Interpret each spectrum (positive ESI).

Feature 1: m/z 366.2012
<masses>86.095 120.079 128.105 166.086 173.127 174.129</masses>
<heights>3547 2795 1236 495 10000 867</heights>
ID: [M+H]+ of C18H27N3O5; a weak lead is Ser-Leu-Phe, CC(C)CC(NC(=O)C(N)CO)C(=O)NC(Cc1ccccc1)C(=O)O or something close to it. Likely class: Polypeptides. Estimated probability 0.53. Retention time: 3.3 min.
Structure candidates for C18H27N3O5 [M+H]+, most likely first: Ser-Leu-Phe, CC(C)CC(NC(=O)C(N)CO)C(=O)NC(Cc1ccccc1)C(=O)O: 0.26 | Ser-Ile-Phe, CCC(C)C(NC(=O)C(N)CO)C(=O)NC(Cc1ccccc1)C(=O)O: 0.07 | other: 0.67

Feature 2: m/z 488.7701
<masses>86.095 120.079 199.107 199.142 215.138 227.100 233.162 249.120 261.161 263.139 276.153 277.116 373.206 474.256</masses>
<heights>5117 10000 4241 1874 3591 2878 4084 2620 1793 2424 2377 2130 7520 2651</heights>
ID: Low-mass fragments fit 86.095 C5H12N+. Retention time: 3.3 min.

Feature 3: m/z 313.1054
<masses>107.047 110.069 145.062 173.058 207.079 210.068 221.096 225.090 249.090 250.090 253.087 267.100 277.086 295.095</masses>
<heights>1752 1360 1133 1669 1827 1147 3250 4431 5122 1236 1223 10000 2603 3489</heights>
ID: Losses from the precursor: H2O to 295.095, CH2O2 to 267.100, CH2O2 + H2O to 249.090. Ion C18H17O5+, likely [M+H]+ of C18H16O5; structure open. Estimated probability 0.88. Retention time: 3.6 min.

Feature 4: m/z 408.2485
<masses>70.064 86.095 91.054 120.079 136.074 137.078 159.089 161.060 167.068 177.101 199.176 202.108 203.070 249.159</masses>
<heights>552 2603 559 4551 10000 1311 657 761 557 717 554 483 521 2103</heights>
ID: [M+H]+ of C21H33N3O5; a weak lead is Neurotensin 11-13, CCC(C)C(NC(=O)C(N)Cc1ccc(O)cc1)C(=O)NC(CC(C)C)C(=O)O or something close to it. Estimated probability 0.52. Retention time: 3.3 min.
Structure candidates for C21H33N3O5 [M+H]+, most likely first: Tyr-Leu-Leu, CC(C)CC(NC(=O)C(CC(C)C)NC(=O)C(N)Cc1ccc(O)cc1)C(=O)O: 0.17 | Neurotensin 11-13, CCC(C)C(NC(=O)C(N)Cc1ccc(O)cc1)C(=O)NC(CC(C)C)C(=O)O: 0.05 | Tyr-Leu-Ile, CCC(C)C(NC(=O)C(CC(C)C)NC(=O)C(N)Cc1ccc(O)cc1)C(=O)O: 0.04 | other: 0.74

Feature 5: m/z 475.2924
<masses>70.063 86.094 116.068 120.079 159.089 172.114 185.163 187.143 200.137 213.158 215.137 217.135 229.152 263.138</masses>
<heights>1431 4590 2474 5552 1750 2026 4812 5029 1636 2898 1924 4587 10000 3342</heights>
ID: Low-mass fragments fit 116.068 C5H10NO2+, 86.094 C5H12N+, 70.063 C4H8N+. Retention time: 3.5 min.

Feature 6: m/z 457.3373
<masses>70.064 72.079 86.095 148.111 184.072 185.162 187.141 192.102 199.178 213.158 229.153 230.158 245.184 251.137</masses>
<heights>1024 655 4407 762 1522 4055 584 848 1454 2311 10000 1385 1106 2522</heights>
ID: Ion C23H45N4O5+, likely [M+H]+ of C23H44N4O5; structure open. A better scan would help confirm this. Estimated probability 0.91. Retention time: 3.7 min.

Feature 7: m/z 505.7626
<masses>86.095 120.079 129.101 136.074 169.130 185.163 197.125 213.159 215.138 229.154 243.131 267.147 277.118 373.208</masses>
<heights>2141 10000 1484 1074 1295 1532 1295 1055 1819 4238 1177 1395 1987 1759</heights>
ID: Low-mass fragments fit 86.095 C5H12N+. Retention time: 3.4 min.

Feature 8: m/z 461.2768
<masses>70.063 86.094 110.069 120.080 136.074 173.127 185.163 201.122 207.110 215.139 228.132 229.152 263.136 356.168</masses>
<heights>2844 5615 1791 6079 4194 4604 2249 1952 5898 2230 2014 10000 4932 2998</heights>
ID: Low-mass fragments fit 120.080 C8H10N+, 70.063 C4H8N+. Retention time: 3.2 min.

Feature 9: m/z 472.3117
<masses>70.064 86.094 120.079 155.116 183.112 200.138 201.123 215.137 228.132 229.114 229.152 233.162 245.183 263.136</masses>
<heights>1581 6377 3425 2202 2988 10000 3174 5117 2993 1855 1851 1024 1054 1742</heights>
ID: Ion C22H42N5O6+, likely [M+H]+ of C22H41N5O6; structure open. Estimated probability 0.75. Retention time: 3.6 min.

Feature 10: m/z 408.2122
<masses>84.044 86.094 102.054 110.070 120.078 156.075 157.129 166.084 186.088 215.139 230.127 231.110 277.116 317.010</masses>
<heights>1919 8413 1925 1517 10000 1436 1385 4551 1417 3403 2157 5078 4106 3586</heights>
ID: Ion C20H30N3O6+, likely [M+H]+ of C20H29N3O6; structure open. Estimated probability 0.94. Retention time: 3.2 min.
Structure candidates for C20H29N3O6 [M+H]+, most likely first: Ile-Glu-Phe, CCC(C)C(N)C(=O)NC(CCC(=O)O)C(=O)NC(Cc1ccccc1)C(=O)O: 0.17 | Leu-Glu-Phe, CC(C)CC(N)C(=O)NC(CCC(=O)O)C(=O)NC(Cc1ccccc1)C(=O)O: 0.13 | other: 0.70

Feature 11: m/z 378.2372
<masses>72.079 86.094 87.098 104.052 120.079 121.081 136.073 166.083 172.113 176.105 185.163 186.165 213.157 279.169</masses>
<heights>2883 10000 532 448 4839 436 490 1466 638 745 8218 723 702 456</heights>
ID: [M+H]+ of C20H31N3O4; a weak lead is Val-Ile-Phe, CCC(C)C(NC(=O)C(N)C(C)C)C(=O)NC(Cc1ccccc1)C(=O)O or something close to it. Likely class: Polypeptides. Estimated probability 0.52. Retention time: 3.3 min.
Structure candidates for C20H31N3O4 [M+H]+, most likely first: Val-Leu-Phe, CC(C)CC(NC(=O)C(N)C(C)C)C(=O)NC(Cc1ccccc1)C(=O)O: 0.19 | Val-Ile-Phe, CCC(C)C(NC(=O)C(N)C(C)C)C(=O)NC(Cc1ccccc1)C(=O)O: 0.08 | other: 0.73

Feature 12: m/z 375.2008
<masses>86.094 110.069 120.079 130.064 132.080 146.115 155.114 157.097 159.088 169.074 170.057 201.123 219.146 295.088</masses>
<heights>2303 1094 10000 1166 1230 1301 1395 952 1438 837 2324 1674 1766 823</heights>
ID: Tentative composition C19H27N4O4+. Estimated probability 0.66. Retention time: 3.5 min.

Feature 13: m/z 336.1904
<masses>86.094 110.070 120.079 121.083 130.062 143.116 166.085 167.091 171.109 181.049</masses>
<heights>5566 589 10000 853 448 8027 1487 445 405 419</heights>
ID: [M+H]+ of C17H25N3O4; a weak lead is Gly-Leu-Phe, CC(C)CC(NC(=O)CN)C(=O)NC(Cc1ccccc1)C(=O)O or something close to it. Estimated probability 0.51. Retention time: 3.3 min.
Structure candidates for C17H25N3O4 [M+H]+, most likely first: Gly-Leu-Phe, CC(C)CC(NC(=O)CN)C(=O)NC(Cc1ccccc1)C(=O)O: 0.29 | Gly-Phe-Leu, CC(C)CC(NC(=O)C(Cc1ccccc1)NC(=O)CN)C(=O)O: 0.05 | Gly-Phe-Ile, CCC(C)C(NC(=O)C(Cc1ccccc1)NC(=O)CN)C(=O)O: 0.05 | Gly-Ile-Phe, CCC(C)C(NC(=O)CN)C(=O)NC(Cc1ccccc1)C(=O)O: 0.05 | other: 0.56

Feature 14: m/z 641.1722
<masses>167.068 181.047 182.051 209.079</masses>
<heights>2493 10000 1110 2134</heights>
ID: Tentative composition C28H33O17+. Estimated probability 0.67. Retention time: 3.6 min.

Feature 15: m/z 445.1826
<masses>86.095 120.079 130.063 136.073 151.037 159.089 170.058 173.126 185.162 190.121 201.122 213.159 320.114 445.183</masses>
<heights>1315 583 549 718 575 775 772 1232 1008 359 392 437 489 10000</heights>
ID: Low-mass fragments fit 86.095 C5H12N+. Retention time: 3.6 min.

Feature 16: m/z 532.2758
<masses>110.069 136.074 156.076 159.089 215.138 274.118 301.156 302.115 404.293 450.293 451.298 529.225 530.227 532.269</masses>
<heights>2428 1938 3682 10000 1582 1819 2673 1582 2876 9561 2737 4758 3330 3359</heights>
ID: Ion C26H38N5O7+, likely [M+H]+ of C26H37N5O7; structure open. Likely class: Polypeptides. A better scan would help confirm this. Estimated probability 0.85. Retention time: 3.7 min.

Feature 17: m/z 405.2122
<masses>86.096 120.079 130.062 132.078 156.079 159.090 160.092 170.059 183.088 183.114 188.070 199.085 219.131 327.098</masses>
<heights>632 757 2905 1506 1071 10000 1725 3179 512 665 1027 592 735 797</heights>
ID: Ion C20H29N4O5+, likely [M+H]+ of C20H28N4O5; structure open. A better scan would help confirm this. Estimated probability 0.81. Retention time: 3.5 min.
Structure candidates for C20H28N4O5 [M+H]+, most likely first: CCC(C)C(NC(=O)C(Cc1c[nH]c2ccccc12)NC(=O)C(N)CO)C(=O)O: 0.14 | CC(C)CC(NC(=O)C(Cc1c[nH]c2ccccc12)NC(=O)C(N)CO)C(=O)O: 0.08 | other: 0.78

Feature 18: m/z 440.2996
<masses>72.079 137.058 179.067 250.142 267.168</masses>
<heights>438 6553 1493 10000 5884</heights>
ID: Tentative composition C24H42NO6+. A better scan would help confirm this. Estimated probability 0.79. Retention time: 3.7 min.

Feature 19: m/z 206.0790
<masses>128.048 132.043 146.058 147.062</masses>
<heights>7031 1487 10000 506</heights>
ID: Losses from the precursor: C2H4O2 to 146.058. [M+H]+ of C11H11NO3; best candidate, uncertain: Methyl oxindole-3-acetate, COC(=O)CC1C(=O)Nc2ccccc21. Likely class: Indoles and derivatives. Estimated probability 0.70. Retention time: 3.4 min.
Structure candidates for C11H11NO3 [M+H]+, most likely first: Methyl oxindole-3-acetate, COC(=O)CC1C(=O)Nc2ccccc21: 0.70 | 2-(4-oxo-2,3-dihydro-1H-quinolin-2-yl)acetic acid, O=C(O)CC1CC(=O)c2ccccc2N1: 0.04 | other: 0.26

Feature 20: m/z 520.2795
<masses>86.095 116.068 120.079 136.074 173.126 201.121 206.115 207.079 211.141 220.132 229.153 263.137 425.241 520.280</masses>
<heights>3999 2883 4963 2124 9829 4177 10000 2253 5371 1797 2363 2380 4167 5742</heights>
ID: Low-mass fragments fit 116.068 C5H10NO2+, 86.095 C5H12N+. Retention time: 3.3 min.

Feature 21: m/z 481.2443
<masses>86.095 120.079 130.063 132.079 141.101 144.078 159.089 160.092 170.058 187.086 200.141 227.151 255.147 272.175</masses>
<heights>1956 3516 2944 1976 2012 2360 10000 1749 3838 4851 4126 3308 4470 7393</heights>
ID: [M+H]+ of C26H32N4O5; a weak lead is CCC(C)C(NC(=O)C(N)Cc1c[nH]c2ccccc12)C(=O)NC(Cc1ccc(O)cc1)C(=O)O or something close to it. Likely class: Polypeptides. Estimated probability 0.52. Retention time: 3.5 min.
Structure candidates for C26H32N4O5 [M+H]+, most likely first: CCC(C)C(NC(=O)C(N)Cc1c[nH]c2ccccc12)C(=O)NC(Cc1ccc(O)cc1)C(=O)O: 0.40 | CC(C)CC(NC(=O)C(N)Cc1c[nH]c2ccccc12)C(=O)NC(Cc1ccc(O)cc1)C(=O)O: 0.10 | other: 0.50

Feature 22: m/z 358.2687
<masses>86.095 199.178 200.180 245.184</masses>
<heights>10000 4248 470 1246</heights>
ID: Ion C18H36N3O4+, likely [M+H]+ of C18H35N3O4; structure open. Estimated probability 0.98. Retention time: 3.4 min.
Structure candidates for C18H35N3O4 [M+H]+, most likely first: Leu-leu-leu, CC(C)CC(N)C(=O)NC(CC(C)C)C(=O)NC(CC(C)C)C(=O)O: 0.15 | Ile-Ile-Ile, CCC(C)C(N)C(=O)NC(C(=O)NC(C(=O)O)C(C)CC)C(C)CC: 0.04 | other: 0.81

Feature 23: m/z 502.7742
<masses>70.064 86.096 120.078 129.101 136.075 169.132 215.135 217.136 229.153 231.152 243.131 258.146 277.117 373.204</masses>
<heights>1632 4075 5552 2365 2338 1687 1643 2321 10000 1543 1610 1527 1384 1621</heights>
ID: Low-mass fragments fit 86.096 C5H12N+, 70.064 C4H8N+. Retention time: 3.4 min.

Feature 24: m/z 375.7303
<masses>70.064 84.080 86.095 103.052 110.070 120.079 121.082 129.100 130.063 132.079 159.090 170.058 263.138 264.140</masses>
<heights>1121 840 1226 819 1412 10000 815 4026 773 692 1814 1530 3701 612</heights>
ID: Low-mass fragments fit 86.095 C5H12N+, 84.080 C5H10N+, 70.064 C4H8N+. Retention time: 3.6 min.

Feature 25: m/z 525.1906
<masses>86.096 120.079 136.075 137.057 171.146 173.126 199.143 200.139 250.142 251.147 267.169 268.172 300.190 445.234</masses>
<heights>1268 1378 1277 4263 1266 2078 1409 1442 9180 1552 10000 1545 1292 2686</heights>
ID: Losses from the precursor: SO3 to 445.234. Ion C24H33N2O9S+, likely [M+H]+ of C24H32N2O9S; structure open. A better scan would help confirm this. Estimated probability 0.86. Retention time: 3.3 min.
Structure candidates for C24H32N2O9S [M+H]+, most likely first: COc1cc(CCC(=O)NCCCCNC(=O)CCc2ccc(OS(=O)(=O)O)c(OC)c2)ccc1O (in silico): 0.18 | other: 0.82

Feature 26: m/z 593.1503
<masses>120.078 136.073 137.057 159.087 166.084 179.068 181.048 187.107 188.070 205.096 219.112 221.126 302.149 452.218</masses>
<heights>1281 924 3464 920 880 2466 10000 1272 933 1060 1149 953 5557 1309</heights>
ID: Tentative composition C27H29O15+. A better scan would help confirm this. Estimated probability 0.81. Retention time: 3.6 min.

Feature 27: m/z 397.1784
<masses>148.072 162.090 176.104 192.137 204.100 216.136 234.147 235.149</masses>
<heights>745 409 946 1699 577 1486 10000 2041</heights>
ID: Tentative composition C19H29N2O5S+. Estimated probability 0.56. Retention time: 3.6 min.

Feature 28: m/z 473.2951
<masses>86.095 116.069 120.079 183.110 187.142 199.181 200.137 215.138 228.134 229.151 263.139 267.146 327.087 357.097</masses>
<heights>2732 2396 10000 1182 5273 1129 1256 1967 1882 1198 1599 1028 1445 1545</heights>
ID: Ion C22H41N4O7+, likely [M+H]+ of C22H40N4O7; structure open. A better scan would help confirm this. Estimated probability 0.86. Retention time: 3.4 min.

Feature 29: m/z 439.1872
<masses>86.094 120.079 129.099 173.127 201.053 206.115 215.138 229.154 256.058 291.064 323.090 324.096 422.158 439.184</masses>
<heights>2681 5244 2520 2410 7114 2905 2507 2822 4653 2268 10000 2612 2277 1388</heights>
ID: Losses from the precursor: NH3 to 422.158. Tentative composition C24H27N2O6+. A better scan would help confirm this. Estimated probability 0.73. Retention time: 3.3 min.

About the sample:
Organism or sample type: Mus musculus
Instrument: maXis
Material: feces
Method: C18 reverse phase, positive ESI, Bruker maXis Impact
Treatment: Salmonella infection
Time: day 11
Extract: 50% methanol
Sex: female
Health: unhealthy (Salmonella infected)
Title: SEED - Mouse Fecal Samples
Repository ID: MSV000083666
